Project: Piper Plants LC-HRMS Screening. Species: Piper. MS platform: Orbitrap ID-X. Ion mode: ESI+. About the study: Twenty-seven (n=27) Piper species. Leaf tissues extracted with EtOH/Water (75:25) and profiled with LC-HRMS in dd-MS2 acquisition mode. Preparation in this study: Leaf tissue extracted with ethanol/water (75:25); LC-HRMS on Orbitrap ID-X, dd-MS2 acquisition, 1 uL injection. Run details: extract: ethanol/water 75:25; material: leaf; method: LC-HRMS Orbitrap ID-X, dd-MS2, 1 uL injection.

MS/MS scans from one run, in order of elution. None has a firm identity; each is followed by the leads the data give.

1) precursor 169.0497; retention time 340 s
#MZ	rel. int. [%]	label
55.054	8	C4H7+
67.054	5	C5H7+
68.997	5	C3HO2+
69.045	7
70.065	6
72.937	6
81.070	9	C6H9+
98.096	6
113.023	100	C5H5O3+
118.035	8
124.112	11
125.107	35
131.983	6
141.018	15	C6H5O4+
What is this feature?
Ion C8H9O4+, likely [M+H]+ of C8H8O4; structure open.
Candidates for C8H8O4 [M+H]+, with the chance of each: 2-ethoxy-5-hydroxycyclohexa-2,5-diene-1,4-dione, CCOC1=CC(=O)C(O)=CC1=O, p=0.41 | ethyl 4-formylfuran-2-carboxylate, CCOC(=O)c1cc(C=O)co1, p=0.03 | ethyl 2-(furan-2-yl)-2-oxoacetate, CCOC(=O)C(=O)c1ccco1, p=0.03 | CCOC1=CC(=O)C=C(O)C1=O (in silico), p=0.03 | none of these, p=0.50

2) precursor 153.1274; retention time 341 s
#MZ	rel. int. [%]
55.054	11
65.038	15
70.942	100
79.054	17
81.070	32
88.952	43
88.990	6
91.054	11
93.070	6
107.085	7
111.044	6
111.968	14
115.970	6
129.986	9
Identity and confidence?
Ion C10H17O+, likely [M+H]+ of C10H16O; structure open. Much of the strong signal is not assigned to this ion.

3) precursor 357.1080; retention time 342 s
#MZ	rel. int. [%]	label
62.034	4
108.071	4
137.060	16	C8H9O2+
256.084	33	C14H12N2O3+•
265.059	6
284.080	100	C15H12N2O4+•
303.844	5
What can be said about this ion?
Best ion formula, uncertain: C18H17N2O6+. This ion alone may not settle the call.

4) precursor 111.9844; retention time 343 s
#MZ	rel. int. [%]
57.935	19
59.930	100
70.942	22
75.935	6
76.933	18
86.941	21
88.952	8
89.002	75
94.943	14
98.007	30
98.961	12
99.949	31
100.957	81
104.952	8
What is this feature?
Reads as inorganic or metal-containing ion.

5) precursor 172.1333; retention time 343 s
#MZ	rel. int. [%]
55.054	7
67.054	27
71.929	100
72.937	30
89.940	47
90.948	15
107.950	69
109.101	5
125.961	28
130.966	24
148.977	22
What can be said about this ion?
Best ion formula, uncertain: C9H18NO2+. The call may need more than this one scan. Much of the strong signal is not assigned to this ion.

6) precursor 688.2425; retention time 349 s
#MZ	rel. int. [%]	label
131.049	10	C9H7O+
137.060	28	C8H9O2+
151.039	50	C8H7O3+
163.075	7	C10H11O2+
181.050	16	C9H9O4+
191.070	100	C11H11O3+
193.032	13	C10H9O2S+
271.060	9	C15H11O5+
272.064	10	C19H12S+•
273.066	7
329.137	4	C19H21O5+
355.117	10	C20H19O6+
387.143	6	C21H23O7+
Identity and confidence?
Best ion formula, uncertain: C34H42NO12S+.

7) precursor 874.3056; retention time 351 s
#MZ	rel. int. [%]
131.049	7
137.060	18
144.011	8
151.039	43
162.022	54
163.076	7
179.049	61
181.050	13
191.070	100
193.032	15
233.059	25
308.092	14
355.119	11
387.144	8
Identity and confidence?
By mass alone: 137.060 C8H9O2+.

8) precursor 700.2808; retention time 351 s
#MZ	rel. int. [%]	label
215.074	5
229.090	12
247.101	11
263.111	5	C11H19O7+
291.106	10	C12H19O8+
319.101	7	C13H19O9+
323.134	8	C13H23O9+
336.106	4	C16H18NO7+
351.129	18	C14H23O10+
368.132	16	C17H22NO8+
383.156	100	C18H25NO8+•
Best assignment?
Best ion formula, uncertain: C32H46NO16+.

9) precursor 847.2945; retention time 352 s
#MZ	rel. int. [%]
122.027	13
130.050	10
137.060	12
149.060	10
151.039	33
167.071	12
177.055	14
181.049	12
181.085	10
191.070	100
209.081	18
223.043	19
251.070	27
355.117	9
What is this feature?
By mass alone: 137.060 C8H9O2+, 130.050 C5H8NO3+.

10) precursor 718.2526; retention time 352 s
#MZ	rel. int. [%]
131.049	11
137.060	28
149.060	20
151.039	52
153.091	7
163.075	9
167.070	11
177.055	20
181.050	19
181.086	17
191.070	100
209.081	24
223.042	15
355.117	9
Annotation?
Ranked ion formulas (unconfirmed): C29H45NNaO18+, score 0.55. The first would be C29H45NO18 as [M+Na]+. Assuming C29H45NNaO18+: assigned ions: 355.117 C20H19O6+, 223.042 C5H12NaO8+, 209.081 C11H13O4+, 191.070 C11H11O3+, 181.086 C10H13O3+, 181.050 C9H9O4+, 177.055 C10H9O3+, 167.070 C9H11O3+, 163.075 C10H11O2+, 153.091 C9H13O2+, 151.039 C8H7O3+, 149.060 C9H9O2+, 137.060 C8H9O2+, 131.049 C9H7O+.

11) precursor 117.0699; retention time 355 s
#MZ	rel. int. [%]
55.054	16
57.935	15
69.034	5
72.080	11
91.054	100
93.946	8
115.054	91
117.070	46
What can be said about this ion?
Composition C9H9+; not identified further.

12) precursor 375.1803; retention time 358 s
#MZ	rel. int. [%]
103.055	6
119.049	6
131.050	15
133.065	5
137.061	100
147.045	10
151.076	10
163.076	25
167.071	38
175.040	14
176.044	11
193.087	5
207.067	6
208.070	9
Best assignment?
Best ion formula, uncertain: C21H27O6+. This ion alone may not settle the call.

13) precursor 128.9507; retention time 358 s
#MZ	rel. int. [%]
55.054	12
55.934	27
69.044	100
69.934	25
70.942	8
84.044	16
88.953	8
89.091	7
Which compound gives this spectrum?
Best ion formula, uncertain: C2H3Cl2O2+. The call may need more than this one scan. Much of the strong signal is not assigned to this ion.

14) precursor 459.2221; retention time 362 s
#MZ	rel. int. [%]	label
81.070	11	C6H9+
83.049	9	C5H7O+
95.086	24	C7H11+
107.086	12	C8H11+
109.102	89	C8H13+
119.086	26	C9H11+
121.102	12	C9H13+
133.102	20
135.118	100	C10H15+
137.097	18	C9H13O+
151.149	15	C11H19+
175.149	63
193.160	53
211.170	18
What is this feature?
[M+H]+ of C22H34O10; a weak lead is CC1=CC(=O)CC(C)(C)C1CCC(C)OC1OC(COC(=O)CC(=O)O)C(O)C(O)C1O or something close to it. Class: Fatty Acyls.
Candidates for C22H34O10 [M+H]+, with the chance of each: CC1=CC(=O)CC(C)(C)C1CCC(C)OC1OC(COC(=O)CC(=O)O)C(O)C(O)C1O, p=0.68 | none of these, p=0.32

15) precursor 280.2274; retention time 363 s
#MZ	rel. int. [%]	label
58.065	29	C3H8N+
60.045	14	C2H6NO+
69.070	20	C5H9+
70.065	21	C4H8N+
93.070	11	C7H9+
95.086	12	C7H11+
105.070	14	C8H9+
107.086	10	C8H11+
109.102	70	C8H13+
119.086	16	C9H11+
126.128	100	C8H16N+
133.102	16	C10H13+
147.118	22	C11H15+
203.181	11
Which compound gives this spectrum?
Best ion formula, uncertain: C17H30NO2+.

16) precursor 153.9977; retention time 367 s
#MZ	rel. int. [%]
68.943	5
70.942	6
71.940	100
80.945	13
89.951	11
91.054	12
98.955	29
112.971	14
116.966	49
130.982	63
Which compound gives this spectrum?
Reads as inorganic or metal-containing ion.

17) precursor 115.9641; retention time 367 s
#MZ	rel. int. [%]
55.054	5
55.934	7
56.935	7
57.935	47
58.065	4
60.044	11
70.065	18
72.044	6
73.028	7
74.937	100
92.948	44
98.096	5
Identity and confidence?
Likely nickel adduct ion: NiC2H4NO+.

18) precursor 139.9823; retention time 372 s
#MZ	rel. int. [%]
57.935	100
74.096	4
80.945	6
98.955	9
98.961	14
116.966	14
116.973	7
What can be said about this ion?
Reads as inorganic or metal-containing ion.

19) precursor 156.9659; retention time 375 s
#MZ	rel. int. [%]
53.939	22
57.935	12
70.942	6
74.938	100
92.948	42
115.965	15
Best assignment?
Reads as inorganic or metal-containing ion.

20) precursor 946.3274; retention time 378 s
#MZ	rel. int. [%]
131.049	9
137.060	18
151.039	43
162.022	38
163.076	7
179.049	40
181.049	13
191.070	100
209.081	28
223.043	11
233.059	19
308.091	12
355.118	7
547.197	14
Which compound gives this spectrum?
By mass alone: 137.060 C8H9O2+.

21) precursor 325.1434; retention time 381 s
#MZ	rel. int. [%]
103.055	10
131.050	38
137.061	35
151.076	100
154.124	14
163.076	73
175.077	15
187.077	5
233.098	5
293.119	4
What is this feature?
Best ion formula, uncertain: C20H21O4+. This ion alone may not settle the call.

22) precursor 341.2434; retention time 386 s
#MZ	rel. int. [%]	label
109.101	8	C8H13+
136.052	5
137.060	10	C8H9O2+
137.096	4	C9H13O+
151.075	23	C9H11O2+
154.122	100	C9H16NO+
163.075	7	C10H11O2+
171.149	21	C9H19N2O+
189.091	9
203.106	8
Best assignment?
Ion C18H33N2O4+, likely [M+H]+ of C18H32N2O4; structure open.

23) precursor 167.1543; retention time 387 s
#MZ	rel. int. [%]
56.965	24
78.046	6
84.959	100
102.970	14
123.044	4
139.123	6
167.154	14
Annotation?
Best ion formula, uncertain: C10H19N2+. The call may need more than this one scan. Much of the strong signal is not assigned to this ion.

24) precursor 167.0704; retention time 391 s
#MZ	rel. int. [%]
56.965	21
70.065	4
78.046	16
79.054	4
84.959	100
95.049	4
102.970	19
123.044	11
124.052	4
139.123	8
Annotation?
Best ion formula, uncertain: C9H11O3+. May be an in-source fragment. Much of the strong signal is not assigned to this ion.

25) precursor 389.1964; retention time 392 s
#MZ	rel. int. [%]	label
81.033	9	C5H5O+
133.064	5	C9H9O+
137.060	100	C8H9O2+
151.039	5	C8H7O3+
151.075	10	C9H11O2+
163.075	7	C10H11O2+
165.054	13	C9H9O3+
166.063	10
167.070	4	C9H11O3+
181.086	52	C10H13O3+
189.091	6	C12H13O2+
207.101	6	C12H15O3+
Which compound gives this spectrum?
Ion C22H29O6+, likely [M+H]+ of C22H28O6; structure open.
Candidates for C22H28O6 [M+H]+, with the chance of each: COc1cc(CC2COCC2Cc2cc(OC)c(OC)c(OC)c2)ccc1O, p=0.33 | none of these, p=0.67

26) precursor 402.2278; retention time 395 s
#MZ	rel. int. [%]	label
91.054	12	C7H7+
105.070	34	C8H9+
119.085	13	C9H11+
133.101	6	C10H13+
145.101	18	C11H13+
147.117	100	C11H15+
150.055	17	C8H8NO2+
170.118	7	C9H16NO2+
189.164	10	C14H21+
217.160	4
235.170	17
Best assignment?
Best ion formula, uncertain: C23H32NO5+.

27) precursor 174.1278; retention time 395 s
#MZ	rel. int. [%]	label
55.934	100
56.935	51
72.937	20
73.945	12
91.054	13	C7H7+
106.065	18	C7H8N+
117.057	11	C8H7N+•
118.065	46	C8H8N+
130.065	11	C9H8N+
132.081	65	C9H10N+
144.080	20	C10H10N+
145.088	17	C10H11N+•
159.105	16	C11H13N+•
174.128	23	C12H16N+ (precursor)
What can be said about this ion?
Ion C12H16N+, likely [M+H]+ of C12H15N; structure open.
Candidates for C12H15N [M+H]+, with the chance of each: 2,2,4-Trimethyl-1,2-dihydroquinoline, CC1=CC(C)(C)Nc2ccccc21, p=0.45 | 2,2,3-trimethyl-1H-quinoline, CC1=Cc2ccccc2NC1(C)C, p=0.06 | none of these, p=0.49

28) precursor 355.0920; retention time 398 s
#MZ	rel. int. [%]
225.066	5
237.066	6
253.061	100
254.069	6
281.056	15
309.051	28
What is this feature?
Losses from the precursor: C2H6O to 309.051. Ranked ion formulas (unconfirmed): C18H15N2O6+, score 0.72. The first would be C18H14N2O6 as [M+H]+. Assuming C18H15N2O6+: fragment formulas: 309.051 C16H9N2O5+, 281.056 C15H9N2O4+, 253.061 C14H9N2O3+, 237.066 C14H9N2O2+, 225.066 C13H9N2O2+.

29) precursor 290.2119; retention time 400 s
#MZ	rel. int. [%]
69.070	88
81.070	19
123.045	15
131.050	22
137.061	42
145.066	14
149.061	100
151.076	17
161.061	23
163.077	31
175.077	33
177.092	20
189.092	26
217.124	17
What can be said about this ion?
By mass alone: 81.070 C6H9+, 69.070 C5H9+.
